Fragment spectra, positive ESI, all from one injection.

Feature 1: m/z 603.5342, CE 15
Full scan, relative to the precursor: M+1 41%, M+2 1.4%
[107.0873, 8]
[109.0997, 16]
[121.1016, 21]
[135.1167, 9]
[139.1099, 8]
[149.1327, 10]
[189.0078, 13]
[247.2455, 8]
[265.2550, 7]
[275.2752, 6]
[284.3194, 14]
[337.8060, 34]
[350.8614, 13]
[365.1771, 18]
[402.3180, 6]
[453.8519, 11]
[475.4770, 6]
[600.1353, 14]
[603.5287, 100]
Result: Ion formula probably C39H71O4+. Retention 11.4 min.

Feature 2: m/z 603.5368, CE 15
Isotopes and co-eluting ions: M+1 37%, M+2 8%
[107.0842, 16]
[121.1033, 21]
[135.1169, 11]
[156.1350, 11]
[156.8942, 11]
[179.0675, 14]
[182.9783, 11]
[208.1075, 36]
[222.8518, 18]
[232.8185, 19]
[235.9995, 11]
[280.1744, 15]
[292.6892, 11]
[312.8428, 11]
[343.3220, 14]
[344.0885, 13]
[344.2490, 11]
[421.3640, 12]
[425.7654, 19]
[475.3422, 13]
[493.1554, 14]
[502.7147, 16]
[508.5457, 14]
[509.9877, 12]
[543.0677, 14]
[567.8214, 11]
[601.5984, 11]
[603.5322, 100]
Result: Low-mass fragments fit 135.1169 C10H15+. No confident formula. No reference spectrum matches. Retention 10.5 min.

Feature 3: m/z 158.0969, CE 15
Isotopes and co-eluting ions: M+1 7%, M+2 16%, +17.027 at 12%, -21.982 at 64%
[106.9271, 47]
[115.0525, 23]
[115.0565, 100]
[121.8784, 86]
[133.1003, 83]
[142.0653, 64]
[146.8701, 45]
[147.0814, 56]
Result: Composition C11H12N+; not identified further. A better scan would help confirm this. Much of the strong signal is not assigned to this ion. Retention 11.9 min.

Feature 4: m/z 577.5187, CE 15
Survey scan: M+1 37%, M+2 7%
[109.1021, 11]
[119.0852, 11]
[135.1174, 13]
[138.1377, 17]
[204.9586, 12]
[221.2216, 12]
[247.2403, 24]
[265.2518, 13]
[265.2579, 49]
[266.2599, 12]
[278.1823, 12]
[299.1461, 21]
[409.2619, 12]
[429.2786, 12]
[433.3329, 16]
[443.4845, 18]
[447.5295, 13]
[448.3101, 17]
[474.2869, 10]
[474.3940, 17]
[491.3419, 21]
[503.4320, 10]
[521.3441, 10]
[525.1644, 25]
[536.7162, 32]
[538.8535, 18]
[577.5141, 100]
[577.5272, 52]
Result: Low-mass fragments fit 135.1174 C10H15+, 109.1021 C8H13+. No confident formula. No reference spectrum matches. Retention 10.5 min.

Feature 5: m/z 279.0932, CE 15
[115.0875, 18]
[117.0703, 7]
[119.0733, 13]
[132.0926, 8]
[135.0997, 18]
[160.1125, 9]
[167.9881, 15]
[171.0364, 11]
[173.0525, 15]
[183.0356, 18]
[201.0481, 100] "C12H10OP+ (C6H6 lost)"
[202.0518, 12]
[202.2213, 8]
[222.0902, 7]
[279.0907, 25] "C18H16OP+ (precursor)"
Result: [M+H]+ of C18H15OP; best candidate, uncertain: Triphenylphosphine oxide, O=P(c1ccccc1)(c1ccccc1)c1ccccc1. A better scan would help confirm this. The spectrum may be mixed. Retention 9.7 min.
Candidates for C18H15OP [M+H]+, with the chance of each: Triphenylphosphine oxide, O=P(c1ccccc1)(c1ccccc1)c1ccccc1: 0.57; not listed: 0.43

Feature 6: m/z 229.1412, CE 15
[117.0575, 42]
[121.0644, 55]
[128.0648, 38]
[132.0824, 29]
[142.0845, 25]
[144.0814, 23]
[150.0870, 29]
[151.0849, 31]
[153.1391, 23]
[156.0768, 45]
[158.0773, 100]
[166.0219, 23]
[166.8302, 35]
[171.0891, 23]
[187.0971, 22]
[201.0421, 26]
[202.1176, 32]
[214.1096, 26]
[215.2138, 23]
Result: Low-mass fragments fit 153.1391 C9H17N2+. No confident formula. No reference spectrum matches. Retention 9.5 min.

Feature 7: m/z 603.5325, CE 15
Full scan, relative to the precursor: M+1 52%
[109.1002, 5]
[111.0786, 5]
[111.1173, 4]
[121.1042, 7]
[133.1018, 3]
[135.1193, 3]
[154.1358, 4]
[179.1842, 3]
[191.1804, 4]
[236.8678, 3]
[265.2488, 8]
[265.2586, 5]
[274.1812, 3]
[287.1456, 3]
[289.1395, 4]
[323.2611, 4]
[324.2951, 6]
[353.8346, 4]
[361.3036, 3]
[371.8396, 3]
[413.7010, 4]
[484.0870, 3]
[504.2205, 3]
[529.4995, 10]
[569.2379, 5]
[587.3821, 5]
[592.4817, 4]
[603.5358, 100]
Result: Ion formula probably C39H71O4+. Retention 9.2 min.

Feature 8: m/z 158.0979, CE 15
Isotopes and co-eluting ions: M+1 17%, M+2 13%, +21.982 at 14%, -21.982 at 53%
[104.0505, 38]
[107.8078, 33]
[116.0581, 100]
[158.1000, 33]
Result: Ion formula probably C11H12N+. A better scan would help confirm this. Much of the strong signal is not assigned to this ion. Retention 10.8 min.

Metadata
Acquired on: Waters SYNAPT G2-S
